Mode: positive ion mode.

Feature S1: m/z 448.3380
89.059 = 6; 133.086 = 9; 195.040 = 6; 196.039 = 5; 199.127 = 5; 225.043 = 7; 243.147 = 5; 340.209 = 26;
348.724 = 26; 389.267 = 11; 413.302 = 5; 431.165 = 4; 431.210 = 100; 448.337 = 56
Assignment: Neutral losses: C3H9N to 389.267. By mass alone: 133.086 C6H13O3+, 89.059 C4H9O2+. No formula scored well. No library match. RT = 1.8 min

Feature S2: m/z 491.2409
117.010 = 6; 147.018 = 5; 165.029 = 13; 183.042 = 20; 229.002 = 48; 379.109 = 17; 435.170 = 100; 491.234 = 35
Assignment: Formula candidates: C26H36KN4O3+ 0.65. The first would be C26H36N4O3 as [M+K]+. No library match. RT = 1.8 min

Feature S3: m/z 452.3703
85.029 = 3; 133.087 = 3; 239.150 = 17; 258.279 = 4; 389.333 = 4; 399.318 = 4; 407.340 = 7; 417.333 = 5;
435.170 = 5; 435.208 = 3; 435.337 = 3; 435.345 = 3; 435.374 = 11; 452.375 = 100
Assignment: Neutral losses: NH3 to 435.345, H2O + NH3 to 417.333. By mass alone: 133.087 C6H13O3+, 85.029 C4H5O2+. Commonly read as 133.087 (polyethylene glycol unit), though other structures fit. No formula scored well. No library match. RT = 2.0 min

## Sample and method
Sample origin: Homo sapiens
Material: serum
Time: baseline
Treatment: before aromatase inhibitor therapy
Clinical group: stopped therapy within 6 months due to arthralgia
Method: positive mode
Title: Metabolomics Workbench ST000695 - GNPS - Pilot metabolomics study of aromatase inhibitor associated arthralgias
